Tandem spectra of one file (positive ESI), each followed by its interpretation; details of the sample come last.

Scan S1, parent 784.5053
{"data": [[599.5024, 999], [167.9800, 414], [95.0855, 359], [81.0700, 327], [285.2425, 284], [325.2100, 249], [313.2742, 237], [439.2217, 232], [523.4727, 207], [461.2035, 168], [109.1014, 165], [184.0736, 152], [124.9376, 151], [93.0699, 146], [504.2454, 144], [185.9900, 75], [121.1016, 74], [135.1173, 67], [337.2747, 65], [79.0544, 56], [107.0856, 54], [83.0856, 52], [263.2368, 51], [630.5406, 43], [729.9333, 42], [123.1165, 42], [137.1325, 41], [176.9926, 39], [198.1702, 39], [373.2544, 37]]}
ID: Small ions: 135.1173 C10H15+, 121.1016 C9H13+, 109.1014 C8H13+, 107.0856 C8H11+, 95.0855 C7H11+, 93.0699 C7H9+, 83.0856 C6H11+, 81.0700 C6H9+, 79.0544 C6H7+. RT 18.6 min.

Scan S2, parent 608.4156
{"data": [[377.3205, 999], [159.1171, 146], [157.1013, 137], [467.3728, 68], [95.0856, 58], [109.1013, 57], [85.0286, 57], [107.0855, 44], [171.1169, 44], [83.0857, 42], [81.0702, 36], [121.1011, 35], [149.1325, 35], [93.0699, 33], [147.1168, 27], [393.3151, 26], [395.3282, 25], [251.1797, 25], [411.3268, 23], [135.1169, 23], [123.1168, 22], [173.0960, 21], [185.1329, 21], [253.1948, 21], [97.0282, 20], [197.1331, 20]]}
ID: Ion C34H58NO8+, likely [M+NH4]+ of C34H54O8; structure open. Some main peaks are unassigned, so the spectrum may be mixed. RT 17.9 min.

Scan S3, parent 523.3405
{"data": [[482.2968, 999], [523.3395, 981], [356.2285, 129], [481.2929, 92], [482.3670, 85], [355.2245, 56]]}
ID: Ion formula C31H48NaO5+; adduct and structure open. RT 18.6 min.

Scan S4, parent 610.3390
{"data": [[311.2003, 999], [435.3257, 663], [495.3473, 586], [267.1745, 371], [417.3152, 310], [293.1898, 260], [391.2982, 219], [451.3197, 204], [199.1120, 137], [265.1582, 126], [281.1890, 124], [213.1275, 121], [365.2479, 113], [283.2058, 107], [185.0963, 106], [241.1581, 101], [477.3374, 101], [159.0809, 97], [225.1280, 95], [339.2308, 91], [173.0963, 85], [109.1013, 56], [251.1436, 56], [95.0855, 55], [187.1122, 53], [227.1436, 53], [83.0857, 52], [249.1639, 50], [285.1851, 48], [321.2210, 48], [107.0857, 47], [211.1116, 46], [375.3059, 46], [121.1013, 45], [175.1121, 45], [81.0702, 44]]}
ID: Candidate ion formulas, none certain: C35H48NO8+ (100% of fragment height). If C35H48NO8+: fragments: 495.3473 C32H47O4+, 477.3374 C32H45O3+, 451.3197 C30H43O3+, 435.3257 C30H43O2+, 417.3152 C30H41O+, 391.2982 C28H39O+, 375.3059 C28H39+, 365.2479 C25H33O2+, 339.2308 C23H31O2+, 321.2210 C23H29O+, 311.2003 C21H27O2+, 293.1898 C21H25O+, 285.1851 C19H25O2+, 283.2058 C20H27O+, 281.1890 C20H25O+, 267.1745 C19H23O+, 265.1582 C19H21O+, 251.1436 C18H19O+, 249.1639 C19H21+, 241.1581 C17H21O+, 227.1436 C16H19O+, 225.1280 C16H17O+, 213.1275 C15H17O+, 211.1116 C15H15O+, 199.1120 C14H15O+, 187.1122 C13H15O+, 185.0963 C13H13O+, 175.1121 C12H15O+, 173.0963 C12H13O+, 159.0809 C11H11O+, 121.1013 C9H13+, 109.1013 C8H13+, 107.0857 C8H11+, 95.0855 C7H11+, 83.0857 C6H11+, 81.0702 C6H9+. RT 18.0 min.

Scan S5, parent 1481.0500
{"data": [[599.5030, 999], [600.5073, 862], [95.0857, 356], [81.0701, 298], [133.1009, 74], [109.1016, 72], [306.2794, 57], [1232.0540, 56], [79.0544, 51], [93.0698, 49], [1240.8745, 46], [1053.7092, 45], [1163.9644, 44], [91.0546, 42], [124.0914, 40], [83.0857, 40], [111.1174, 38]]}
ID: Small ions: 133.1009 C10H13+, 109.1016 C8H13+, 95.0857 C7H11+, 81.0701 C6H9+, 79.0544 C6H7+. RT 18.6 min.

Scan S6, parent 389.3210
{"data": [[389.3214, 999, "C29H41+ (precursor)"], [263.1793, 558, "C20H23+ (C9H18 lost)"], [237.1641, 256, "C18H21+ (C11H20 lost)"], [223.1484, 240, "C17H19+ (C12H22 lost)"], [95.0857, 209, "C7H11+"], [249.1642, 196, "C19H21+ (C10H20 lost)"], [209.1329, 177, "C16H17+ (C13H24 lost)"], [171.1171, 153, "C13H15+"], [235.1495, 122, "C18H19+ (C11H22 lost)"], [81.0701, 117, "C6H9+"], [277.1949, 116, "C21H25+ (C8H16 lost)"], [109.1014, 111, "C8H13+"], [291.2113, 111, "C22H27+ (C7H14 lost)"], [264.1877, 103, "C20H24+•"], [197.1331, 98, "C15H17+ (C14H24 lost)"], [248.1558, 97, "C19H20+•"], [221.1337, 95, "C17H17+ (C12H24 lost)"], [83.0858, 91, "C6H11+"], [183.1171, 90, "C14H15+"], [265.1959, 89, "C20H25+ (C9H16 lost)"], [195.1170, 86, "C15H15+ (C14H26 lost)"], [169.1018, 86, "C13H13+"], [211.1496, 82], [207.1176, 80, "C16H15+ (C13H26 lost)"], [193.1013, 74, "C15H13+ (C14H28 lost)"], [181.1017, 72, "C14H13+"], [307.2419, 45, "C23H31+ (C6H10 lost)"], [374.2981, 40], [333.2591, 37, "C25H33+ (C4H8 lost)"], [97.1013, 36, "C7H13+"], [305.2253, 36, "C23H29+ (C6H12 lost)"], [157.1021, 34, "C12H13+"], [319.2423, 34, "C24H31+ (C5H10 lost)"], [107.0857, 34, "C8H11+"], [293.2278, 33, "C22H29+ (C7H12 lost)"], [121.1014, 33, "C9H13+"]]}
ID: Best ion formula, uncertain: C29H41+. Confidence 0.70. RT 17.7 min.

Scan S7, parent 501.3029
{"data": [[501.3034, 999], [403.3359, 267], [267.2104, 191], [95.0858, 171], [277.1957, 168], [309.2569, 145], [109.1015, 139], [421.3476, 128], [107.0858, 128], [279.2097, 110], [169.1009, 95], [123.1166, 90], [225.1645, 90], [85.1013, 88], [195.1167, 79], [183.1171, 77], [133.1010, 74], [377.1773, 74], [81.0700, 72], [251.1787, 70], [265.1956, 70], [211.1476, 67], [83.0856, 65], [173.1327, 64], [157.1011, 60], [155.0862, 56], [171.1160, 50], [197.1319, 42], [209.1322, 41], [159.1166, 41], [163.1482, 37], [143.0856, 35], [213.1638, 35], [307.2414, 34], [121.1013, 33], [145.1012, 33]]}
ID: Precursor loses SO3 to 421.3476. Small ions: 173.1327 C13H17+, 171.1160 C13H15+, 169.1009 C13H13+, 163.1482 C12H19+, 159.1166 C12H15+, 157.1011 C12H13+, 155.0862 C12H11+, 145.1012 C11H13+, 143.0856 C11H11+, 133.1010 C10H13+, 123.1166 C9H15+, 121.1013 C9H13+, 109.1015 C8H13+, 107.0858 C8H11+, 95.0858 C7H11+, 85.1013 C6H13+, 83.0856 C6H11+, 81.0700 C6H9+. Candidate ion formulas, none certain: C30H45O4S+ (100% of fragment height). RT 18.5 min.

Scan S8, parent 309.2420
{"data": [[277.2161, 999, "C18H29O2+ (CH4O lost)"], [151.1118, 503, "C10H15O+ (C9H18O2 lost)"], [93.0699, 249, "C7H9+"], [95.0492, 245, "C6H7O+"], [81.0701, 231, "C6H9+"], [107.0856, 200, "C8H11+"], [133.1014, 187, "C10H13+ (C9H20O3 lost)"], [79.0545, 186, "C6H7+"], [81.0337, 169, "C5H5O+"], [179.1432, 157, "C12H19O+ (C7H14O2 lost)"], [95.0856, 152, "C7H11+"], [109.1013, 147, "C8H13+"], [105.0699, 146, "C8H9+"], [161.1325, 146, "C12H17+ (C7H16O3 lost)"], [125.0960, 144, "C8H13O+ (C11H20O2 lost)"], [147.1170, 134, "C11H15+ (C8H18O3 lost)"], [165.1273, 121, "C11H17O+ (C8H16O2 lost)"], [259.2056, 110, "C18H27O+ (CH6O2 lost)"], [91.0543, 107, "C7H7+"], [231.2106, 104, "C17H27+ (C2H6O3 lost)"], [135.1166, 103, "C10H15+ (C9H18O3 lost)"], [121.1012, 103, "C9H13+ (C10H20O3 lost)"], [119.0854, 90, "C9H11+ (C10H22O3 lost)"], [309.2405, 86, "C19H33O3+ (precursor)"], [203.1276, 81], [149.1327, 79, "C11H17+ (C8H16O3 lost)"], [83.0858, 78, "C6H11+"], [123.1170, 78, "C9H15+ (C10H18O3 lost)"], [97.1012, 72, "C7H13+"], [163.1478, 72, "C12H19+ (C7H14O3 lost)"], [109.0649, 68, "C7H9O+"], [135.0805, 67, "C9H11O+ (C10H22O2 lost)"], [241.1953, 63, "C18H25+ (CH8O3 lost)"], [83.0494, 61, "C5H7O+"], [157.1014, 60, "C12H13+ (C7H20O3 lost)"], [99.0804, 59, "C6H11O+"]]}
ID: Probably FA 18:3;O methyl ester, C19H32O3, as [M+H]+. Confidence 0.75. RT 18.3 min.

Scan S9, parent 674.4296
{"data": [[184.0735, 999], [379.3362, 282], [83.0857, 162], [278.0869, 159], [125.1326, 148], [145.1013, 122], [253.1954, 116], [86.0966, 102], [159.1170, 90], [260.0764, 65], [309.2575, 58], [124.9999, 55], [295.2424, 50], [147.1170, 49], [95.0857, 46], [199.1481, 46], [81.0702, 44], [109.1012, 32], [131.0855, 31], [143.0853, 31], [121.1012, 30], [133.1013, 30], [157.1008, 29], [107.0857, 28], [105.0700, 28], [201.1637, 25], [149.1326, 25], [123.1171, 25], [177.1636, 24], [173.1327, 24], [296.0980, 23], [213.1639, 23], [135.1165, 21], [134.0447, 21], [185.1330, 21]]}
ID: Small ions: 159.1170 C12H15+, 145.1013 C11H13+, 125.1326 C9H17+, 86.0966 C5H12N+, 83.0857 C6H11+. Candidate ion formulas, none certain: C35H66NO7P2+ (100% of fragment height); C38H60NO9+ (96% of fragment height). RT 17.9 min.

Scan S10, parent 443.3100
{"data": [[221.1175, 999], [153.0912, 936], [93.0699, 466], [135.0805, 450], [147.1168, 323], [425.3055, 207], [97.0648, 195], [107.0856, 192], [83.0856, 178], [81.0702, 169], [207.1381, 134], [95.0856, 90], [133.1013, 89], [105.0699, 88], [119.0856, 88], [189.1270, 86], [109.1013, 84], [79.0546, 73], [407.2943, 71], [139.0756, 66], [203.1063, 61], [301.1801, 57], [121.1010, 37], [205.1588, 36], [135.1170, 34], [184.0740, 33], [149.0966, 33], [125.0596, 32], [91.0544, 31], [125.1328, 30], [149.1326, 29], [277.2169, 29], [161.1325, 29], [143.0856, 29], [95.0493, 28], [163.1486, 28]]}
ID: Small ions: 147.1168 C11H15+, 133.1013 C10H13+, 119.0856 C9H11+, 109.1013 C8H13+, 107.0856 C8H11+, 105.0699 C8H9+, 95.0856 C7H11+, 93.0699 C7H9+, 83.0856 C6H11+, 81.0702 C6H9+, 79.0546 C6H7+. RT 18.2 min.

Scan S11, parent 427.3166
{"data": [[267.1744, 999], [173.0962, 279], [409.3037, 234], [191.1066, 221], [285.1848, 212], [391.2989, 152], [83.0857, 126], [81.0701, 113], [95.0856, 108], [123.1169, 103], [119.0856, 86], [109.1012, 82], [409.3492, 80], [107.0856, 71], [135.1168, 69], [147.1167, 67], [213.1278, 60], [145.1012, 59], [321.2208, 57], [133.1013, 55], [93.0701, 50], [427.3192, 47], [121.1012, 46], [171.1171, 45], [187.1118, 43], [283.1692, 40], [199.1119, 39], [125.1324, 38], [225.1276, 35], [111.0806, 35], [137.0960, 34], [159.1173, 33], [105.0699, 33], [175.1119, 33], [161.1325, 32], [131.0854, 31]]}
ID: Small ions: 147.1167 C11H15+, 145.1012 C11H13+, 135.1168 C10H15+, 133.1013 C10H13+, 123.1169 C9H15+, 119.0856 C9H11+, 109.1012 C8H13+, 107.0856 C8H11+, 95.0856 C7H11+, 93.0701 C7H9+, 83.0857 C6H11+, 81.0701 C6H9+. RT 18.3 min.

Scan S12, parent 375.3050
{"data": [[375.3050, 999, "C28H39+ (precursor)"], [249.1639, 388, "C19H21+ (C9H18 lost)"], [223.1484, 218, "C17H19+ (C11H20 lost)"], [251.1796, 192, "C19H23+ (C9H16 lost)"], [250.1716, 156, "C19H22+•"], [277.1949, 145, "C21H25+ (C7H14 lost)"], [157.1014, 143, "C12H13+"], [195.1168, 122, "C15H15+ (C13H24 lost)"], [235.1485, 118, "C18H19+ (C10H20 lost)"], [209.1329, 108, "C16H17+ (C12H22 lost)"], [83.0858, 96, "C6H11+"], [221.1327, 79, "C17H17+ (C11H22 lost)"], [207.1168, 62, "C16H15+ (C12H24 lost)"], [305.2252, 51, "C23H29+ (C5H10 lost)"], [295.2057, 50], [81.0702, 49, "C6H9+"], [211.1484, 49, "C16H19+ (C12H20 lost)"], [193.1009, 46, "C15H13+ (C13H26 lost)"], [183.1172, 45, "C14H15+ (C14H24 lost)"], [95.0855, 44, "C7H11+"], [263.1803, 42, "C20H23+ (C8H16 lost)"], [197.1327, 41, "C15H17+ (C13H22 lost)"], [291.2115, 39, "C22H27+ (C6H12 lost)"], [109.1014, 34, "C8H13+"], [181.1011, 33, "C14H13+ (C14H26 lost)"], [234.1411, 32], [107.0857, 30, "C8H11+"], [208.1253, 30], [169.1009, 26, "C13H13+"], [159.1171, 26, "C12H15+"], [225.1646, 25, "C17H21+ (C11H18 lost)"], [155.0858, 25, "C12H11+"], [123.1169, 24, "C9H15+"], [171.1171, 22, "C13H15+"], [121.1010, 21, "C9H13+"], [237.1636, 19, "C18H21+ (C10H18 lost)"]]}
ID: Best ion formula, uncertain: C28H39+. This scan alone may not settle the call. Confidence 0.85. RT 18.1 min.

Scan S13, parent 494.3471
{"data": [[81.0701, 999, "C6H9+"], [301.1795, 430], [83.0858, 396, "C6H11+"], [107.0856, 233, "C8H11+"], [125.1324, 225, "C9H17+"], [425.3050, 194], [315.2325, 157, "C21H31O2+ (C7H17NO4 lost)"], [95.0856, 155, "C7H11+"], [93.0702, 154, "C7H9+"], [302.2483, 122, "C20H32NO+ (C8H16O5 lost)"], [145.1008, 121, "C11H13+"], [133.1016, 120, "C10H13+"], [178.1225, 118, "C11H16NO+"], [131.0854, 111, "C10H11+"], [119.0855, 111, "C9H11+"], [109.1012, 108, "C8H13+"], [157.1013, 105, "C12H13+"], [121.1013, 101, "C9H13+"], [161.0963, 95, "C11H13O+"], [79.0544, 94, "C6H7+"], [105.0699, 91, "C8H9+"], [227.1452, 66], [147.1171, 55, "C11H15+"], [183.1169, 54, "C14H15+"], [149.0965, 53, "C10H13O+"], [197.1333, 53, "C15H17+"], [135.1171, 52, "C10H15+"], [169.1010, 52, "C13H13+"], [91.0544, 51, "C7H7+"], [173.0966, 50, "C12H13O+"], [159.1169, 49, "C12H15+"], [171.1164, 49, "C13H15+"], [199.1483, 48, "C15H19+"], [245.1535, 46, "C16H21O2+"], [231.1380, 46, "C15H19O2+"], [201.1267, 46, "C14H17O+"]]}
ID: Ion C28H48NO6+, likely [M+NH4]+ of C28H44O6; structure open. Confidence 0.81. RT 17.9 min.

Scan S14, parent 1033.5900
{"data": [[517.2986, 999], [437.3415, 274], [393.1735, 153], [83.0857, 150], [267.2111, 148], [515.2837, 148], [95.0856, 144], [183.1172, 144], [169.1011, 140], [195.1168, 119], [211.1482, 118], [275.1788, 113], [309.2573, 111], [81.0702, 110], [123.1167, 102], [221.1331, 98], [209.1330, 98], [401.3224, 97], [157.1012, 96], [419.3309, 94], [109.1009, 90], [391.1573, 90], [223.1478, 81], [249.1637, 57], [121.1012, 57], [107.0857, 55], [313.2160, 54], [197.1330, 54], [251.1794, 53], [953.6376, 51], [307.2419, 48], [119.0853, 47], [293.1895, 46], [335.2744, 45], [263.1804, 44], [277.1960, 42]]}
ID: The ion at 517.2986 would be the monomer if this is a proton-bound dimer. Small ions: 169.1011 C13H13+, 157.1012 C12H13+, 123.1167 C9H15+, 121.1012 C9H13+, 109.1009 C8H13+, 107.0857 C8H11+, 95.0856 C7H11+, 83.0857 C6H11+, 81.0702 C6H9+. RT 17.9 min.

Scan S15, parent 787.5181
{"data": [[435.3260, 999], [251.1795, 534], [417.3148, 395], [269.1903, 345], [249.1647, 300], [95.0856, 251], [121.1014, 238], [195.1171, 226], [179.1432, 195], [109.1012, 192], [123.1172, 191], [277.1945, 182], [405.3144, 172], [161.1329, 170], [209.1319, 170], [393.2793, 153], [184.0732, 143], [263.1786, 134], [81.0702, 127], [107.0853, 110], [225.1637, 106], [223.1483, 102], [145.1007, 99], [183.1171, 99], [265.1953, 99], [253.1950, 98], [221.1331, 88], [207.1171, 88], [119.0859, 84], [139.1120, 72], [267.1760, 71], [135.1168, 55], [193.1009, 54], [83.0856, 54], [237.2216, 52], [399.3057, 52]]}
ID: Small ions: 161.1329 C12H17+, 145.1007 C11H13+, 139.1120 C9H15O+, 135.1168 C10H15+, 123.1172 C9H15+, 121.1014 C9H13+, 119.0859 C9H11+, 109.1012 C8H13+, 107.0853 C8H11+, 95.0856 C7H11+, 83.0856 C6H11+, 81.0702 C6H9+. RT 18.5 min.

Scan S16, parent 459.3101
{"data": [[83.0857, 999, "C6H11+"], [81.0701, 883, "C6H9+"], [107.0856, 544, "C8H11+"], [95.0856, 450, "C7H11+"], [93.0701, 442, "C7H9+"], [121.1013, 377, "C9H13+"], [119.0854, 369, "C9H11+"], [163.0755, 366, "C10H11O2+"], [105.0700, 354, "C8H9+"], [133.1012, 352, "C10H13+"], [109.0648, 298, "C7H9O+"], [99.0805, 290, "C6H11O+"], [189.0914, 285, "C12H13O2+"], [131.0858, 282, "C10H11+"], [79.0544, 255, "C6H7+"], [177.0911, 250, "C11H13O2+"], [179.1072, 248, "C11H15O2+"], [110.0727, 248], [145.1011, 247, "C11H13+"], [109.1013, 245, "C8H13+"], [135.1168, 240, "C10H15+"], [161.0963, 236, "C11H13O+"], [163.1120, 229, "C11H15O+"], [91.0542, 208, "C7H7+"], [95.0492, 180, "C6H7O+"], [147.1171, 176, "C11H15+"], [147.0803, 165, "C10H11O+"], [135.0805, 159, "C9H11O+"], [159.1169, 157, "C12H15+"], [161.1324, 154, "C12H17+"], [459.3089, 154, "C28H43O5+ (precursor)"], [153.0916, 150, "C9H13O2+"], [137.0595, 143, "C8H9O2+"], [173.1322, 138, "C13H17+"], [149.0965, 137, "C10H13O+"], [123.1169, 136, "C9H15+"]]}
ID: Ion C28H43O5+, likely [M+H]+ of C28H42O5; structure open. Confidence 0.77. RT 17.7 min.

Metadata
Species: Fusarium culmorum
Acquired on: Q-Exactive
Preparation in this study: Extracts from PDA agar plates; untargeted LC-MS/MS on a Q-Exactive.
Treatment: monoculture
Medium: PDA agar
Title: Fusarium - Serratia Interaction
